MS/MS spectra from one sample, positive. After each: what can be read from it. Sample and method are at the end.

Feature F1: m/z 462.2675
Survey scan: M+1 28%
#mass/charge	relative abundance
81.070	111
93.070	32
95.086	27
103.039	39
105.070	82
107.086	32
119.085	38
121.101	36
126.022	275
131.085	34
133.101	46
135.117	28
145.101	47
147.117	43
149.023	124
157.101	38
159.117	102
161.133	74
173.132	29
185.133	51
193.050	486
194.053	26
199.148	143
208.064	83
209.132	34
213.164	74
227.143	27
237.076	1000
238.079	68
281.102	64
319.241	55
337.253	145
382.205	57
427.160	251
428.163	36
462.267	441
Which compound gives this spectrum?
Small ions: 161.133 C12H17+, 159.117 C12H15+, 105.070 C8H9+, 81.070 C6H9+. Retention time: 523 s. Energy setting: 30.

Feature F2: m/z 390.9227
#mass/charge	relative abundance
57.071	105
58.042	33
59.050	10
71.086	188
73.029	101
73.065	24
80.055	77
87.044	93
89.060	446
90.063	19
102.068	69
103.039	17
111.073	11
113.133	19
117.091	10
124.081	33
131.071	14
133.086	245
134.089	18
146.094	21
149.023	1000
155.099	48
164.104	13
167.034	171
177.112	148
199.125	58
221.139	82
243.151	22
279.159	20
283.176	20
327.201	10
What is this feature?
Small ions: 89.060 C4H9O2+, 87.044 C4H7O2+, 73.029 C3H5O2+, 71.086 C5H11+, 57.071 C4H9+. Commonly read as 89.060 (polyethylene glycol unit), though other structures fit. The spectrum may be mixed. Retention time: 539 s. Energy setting: 30.

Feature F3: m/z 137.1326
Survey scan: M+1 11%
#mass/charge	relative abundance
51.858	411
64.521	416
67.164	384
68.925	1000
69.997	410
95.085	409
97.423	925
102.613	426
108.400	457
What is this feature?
Ion formula C10H17+; adduct and structure open. Much of the strong signal is not assigned to this ion. Retention time: 506 s. Energy setting: 30.

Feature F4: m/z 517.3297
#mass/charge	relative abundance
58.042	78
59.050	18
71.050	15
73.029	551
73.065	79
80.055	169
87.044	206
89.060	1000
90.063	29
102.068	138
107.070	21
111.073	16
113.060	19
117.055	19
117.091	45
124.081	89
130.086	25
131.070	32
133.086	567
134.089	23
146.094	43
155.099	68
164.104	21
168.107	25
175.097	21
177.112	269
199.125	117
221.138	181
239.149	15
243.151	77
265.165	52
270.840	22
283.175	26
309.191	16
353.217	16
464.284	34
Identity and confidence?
Small ions: 89.060 C4H9O2+, 87.044 C4H7O2+, 73.065 C4H9O+, 73.029 C3H5O2+. Commonly read as 89.060 (polyethylene glycol unit), though other structures fit. The spectrum may be mixed. Retention time: 622 s. Energy setting: 30.

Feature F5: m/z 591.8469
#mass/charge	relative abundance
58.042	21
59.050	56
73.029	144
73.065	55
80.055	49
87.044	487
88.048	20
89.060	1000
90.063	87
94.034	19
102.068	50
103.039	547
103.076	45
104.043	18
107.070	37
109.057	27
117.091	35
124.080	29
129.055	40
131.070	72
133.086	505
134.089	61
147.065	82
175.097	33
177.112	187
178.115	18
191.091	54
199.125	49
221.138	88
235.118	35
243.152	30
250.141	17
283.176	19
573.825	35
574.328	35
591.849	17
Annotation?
Small ions: 147.065 C6H11O4+, 131.070 C6H11O3+, 103.039 C4H7O3+, 89.060 C4H9O2+, 87.044 C4H7O2+, 73.065 C4H9O+, 73.029 C3H5O2+, 59.050 C3H7O+. Commonly read as 89.060 (polyethylene glycol unit), though other structures fit. The spectrum may be mixed. Retention time: 547 s. Energy setting: 30.

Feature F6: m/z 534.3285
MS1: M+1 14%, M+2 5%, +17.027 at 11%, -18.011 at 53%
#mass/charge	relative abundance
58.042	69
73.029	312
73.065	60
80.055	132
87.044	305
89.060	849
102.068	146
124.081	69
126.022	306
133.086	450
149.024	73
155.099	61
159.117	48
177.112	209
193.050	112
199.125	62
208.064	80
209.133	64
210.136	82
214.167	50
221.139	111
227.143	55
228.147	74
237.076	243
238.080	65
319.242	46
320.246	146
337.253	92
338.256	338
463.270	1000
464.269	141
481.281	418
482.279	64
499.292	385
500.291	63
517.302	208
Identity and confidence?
Likely Taurocholic acid, CC(CCC(=O)NCCS(=O)(=O)O)C1CCC2C3C(O)CC4CC(O)CCC4(C)C3CC(O)C12C or a close isomer (C26H45NO7S, [M+NH4]+). What was isolated is the M+1 isotope of that ion. Retention time: 628 s. Energy setting: 30.

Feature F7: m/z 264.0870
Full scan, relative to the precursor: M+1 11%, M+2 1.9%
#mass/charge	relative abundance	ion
88.040	17
88.998	18
103.054	101	C8H7+
131.049	1000	C9H7O+
132.053	40
201.121	13
Annotation?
Ion formula probably C13H14NO5+. Retention time: 472 s. Energy setting: 30.

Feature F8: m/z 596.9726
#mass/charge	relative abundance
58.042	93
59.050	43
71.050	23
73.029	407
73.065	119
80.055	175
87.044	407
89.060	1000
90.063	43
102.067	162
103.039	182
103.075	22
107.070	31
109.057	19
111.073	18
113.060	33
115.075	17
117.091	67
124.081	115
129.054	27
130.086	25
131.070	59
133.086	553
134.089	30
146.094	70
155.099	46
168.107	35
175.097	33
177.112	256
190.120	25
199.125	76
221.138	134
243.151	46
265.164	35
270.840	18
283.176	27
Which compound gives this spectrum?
Small ions: 131.070 C6H11O3+, 117.091 C6H13O2+, 103.039 C4H7O3+, 89.060 C4H9O2+, 87.044 C4H7O2+, 73.065 C4H9O+, 73.029 C3H5O2+. Commonly read as 89.060 (polyethylene glycol unit), though other structures fit. The spectrum may be mixed. Retention time: 670 s. Energy setting: 30.

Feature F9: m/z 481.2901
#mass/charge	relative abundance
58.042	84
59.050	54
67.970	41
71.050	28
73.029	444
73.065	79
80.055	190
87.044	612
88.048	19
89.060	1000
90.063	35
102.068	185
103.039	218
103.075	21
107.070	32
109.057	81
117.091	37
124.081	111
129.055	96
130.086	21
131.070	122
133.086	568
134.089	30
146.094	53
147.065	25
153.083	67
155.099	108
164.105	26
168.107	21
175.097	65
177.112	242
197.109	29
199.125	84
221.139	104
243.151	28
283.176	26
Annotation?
Small ions: 131.070 C6H11O3+, 129.055 C6H9O3+, 103.039 C4H7O3+, 89.060 C4H9O2+, 87.044 C4H7O2+, 73.065 C4H9O+, 73.029 C3H5O2+, 59.050 C3H7O+. Commonly read as 89.060 (polyethylene glycol unit), though other structures fit. Retention time: 580 s. Energy setting: 30.

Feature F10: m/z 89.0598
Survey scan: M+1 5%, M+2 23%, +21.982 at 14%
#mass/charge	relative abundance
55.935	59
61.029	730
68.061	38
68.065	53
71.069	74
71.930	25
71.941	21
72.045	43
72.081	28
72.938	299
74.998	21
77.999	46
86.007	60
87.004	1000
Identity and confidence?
Ion formula probably C4H9O2+. May be an in-source fragment. Much of the strong signal is not assigned to this ion. Retention time: 564 s. Energy setting: 30.

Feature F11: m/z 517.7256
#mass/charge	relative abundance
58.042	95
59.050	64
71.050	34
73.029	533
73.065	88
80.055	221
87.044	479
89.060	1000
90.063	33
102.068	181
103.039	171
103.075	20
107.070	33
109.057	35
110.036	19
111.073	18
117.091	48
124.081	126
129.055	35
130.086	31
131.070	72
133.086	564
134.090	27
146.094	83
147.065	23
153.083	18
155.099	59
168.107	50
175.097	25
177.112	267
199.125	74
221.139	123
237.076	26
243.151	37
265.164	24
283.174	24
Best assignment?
Small ions: 131.070 C6H11O3+, 103.039 C4H7O3+, 89.060 C4H9O2+, 87.044 C4H7O2+, 73.065 C4H9O+, 73.029 C3H5O2+, 59.050 C3H7O+. Commonly read as 89.060 (polyethylene glycol unit), though other structures fit. The spectrum may be mixed. Retention time: 657 s. Energy setting: 30.

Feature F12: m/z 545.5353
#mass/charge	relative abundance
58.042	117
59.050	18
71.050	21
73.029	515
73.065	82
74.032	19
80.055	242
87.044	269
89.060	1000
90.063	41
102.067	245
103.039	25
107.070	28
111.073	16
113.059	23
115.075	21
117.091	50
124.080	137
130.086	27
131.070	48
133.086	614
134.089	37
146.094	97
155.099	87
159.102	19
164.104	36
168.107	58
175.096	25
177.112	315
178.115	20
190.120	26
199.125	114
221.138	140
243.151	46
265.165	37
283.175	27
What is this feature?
Small ions: 89.060 C4H9O2+, 87.044 C4H7O2+, 73.065 C4H9O+, 73.029 C3H5O2+. Commonly read as 89.060 (polyethylene glycol unit), though other structures fit. The spectrum may be mixed. Retention time: 661 s. Energy setting: 30.

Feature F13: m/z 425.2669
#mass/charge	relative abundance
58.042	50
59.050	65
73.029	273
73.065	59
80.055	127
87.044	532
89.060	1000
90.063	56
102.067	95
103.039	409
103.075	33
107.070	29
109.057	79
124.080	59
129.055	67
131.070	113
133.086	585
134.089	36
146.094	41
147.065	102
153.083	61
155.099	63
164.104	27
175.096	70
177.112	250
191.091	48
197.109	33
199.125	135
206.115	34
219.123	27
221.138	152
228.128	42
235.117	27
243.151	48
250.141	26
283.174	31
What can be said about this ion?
Small ions: 147.065 C6H11O4+, 131.070 C6H11O3+, 129.055 C6H9O3+, 103.039 C4H7O3+, 89.060 C4H9O2+, 87.044 C4H7O2+, 73.065 C4H9O+, 73.029 C3H5O2+, 59.050 C3H7O+. Commonly read as 89.060 (polyethylene glycol unit), though other structures fit. Formula candidates: C20H42O7P+ (89% of fragment height). The spectrum may be mixed. Retention time: 554 s. Energy setting: 30.

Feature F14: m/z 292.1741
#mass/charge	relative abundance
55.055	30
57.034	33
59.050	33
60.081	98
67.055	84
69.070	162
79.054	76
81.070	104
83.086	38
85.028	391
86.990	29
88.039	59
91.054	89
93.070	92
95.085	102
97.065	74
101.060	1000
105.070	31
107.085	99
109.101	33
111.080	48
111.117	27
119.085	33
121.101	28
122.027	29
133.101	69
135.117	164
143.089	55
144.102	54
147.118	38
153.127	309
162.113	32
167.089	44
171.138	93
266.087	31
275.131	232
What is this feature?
Small ions: 153.127 C10H17O+, 144.102 C7H14NO2+, 135.117 C10H15+, 107.085 C8H11+, 101.060 C5H9O2+, 97.065 C6H9O+, 95.085 C7H11+, 93.070 C7H9+, 91.054 C7H7+, 88.039 C3H6NO2+, 85.028 C4H5O2+, 81.070 C6H9+, 79.054 C6H7+, 69.070 C5H9+, 67.055 C5H7+, 60.081 C3H10N+. Commonly read as 85.028 (the acylcarnitine marker), though other structures fit. Formula candidates: C13H26NO6+ (90% of fragment height). The spectrum may be mixed. Retention time: 598 s. Energy setting: 30.

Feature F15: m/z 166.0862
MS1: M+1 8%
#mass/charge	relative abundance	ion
67.074	13
106.065	317	C7H8N+
107.073	49	C7H9N+•
120.081	296	C8H10N+
127.126	13
142.967	105
142.978	37
148.075	35	C9H10NO+
166.086	1000	C9H12NO2+ precursor
Which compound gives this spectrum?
C9H12NO2+; most likely C9H11NO2 as [M+H]+. No structure assigned. Retention time: 586 s. Energy setting: 30.
Candidates for C9H11NO2 [M+H]+, with the chance of each: 3-(4-Aminophenyl)propionic acid, Nc1ccc(CCC(=O)O)cc1 42% | 3-(3-aminophenyl)propanoic acid, Nc1cccc(CCC(=O)O)c1 3% | not listed 55%

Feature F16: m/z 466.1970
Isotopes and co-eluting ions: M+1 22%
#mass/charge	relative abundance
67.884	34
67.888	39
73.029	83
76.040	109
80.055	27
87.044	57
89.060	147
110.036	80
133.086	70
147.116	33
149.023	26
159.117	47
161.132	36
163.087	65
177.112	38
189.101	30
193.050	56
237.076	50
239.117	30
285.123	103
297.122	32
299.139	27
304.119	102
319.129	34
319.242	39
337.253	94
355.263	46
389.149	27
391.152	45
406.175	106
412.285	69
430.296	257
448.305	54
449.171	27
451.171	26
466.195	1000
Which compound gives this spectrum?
Losses from the precursor: NH3 to 449.171, C2H4O2 to 406.175. Small ions: 161.132 C12H17+, 159.117 C12H15+, 147.116 C11H15+, 89.060 C4H9O2+, 87.044 C4H7O2+, 76.040 C2H6NO2+, 73.029 C3H5O2+. Commonly read as 89.060 (polyethylene glycol unit), though other structures fit. Retention time: 667 s. Energy setting: 30.

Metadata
Mass spectrometer: Thermo Scientific Q Exactive Plus
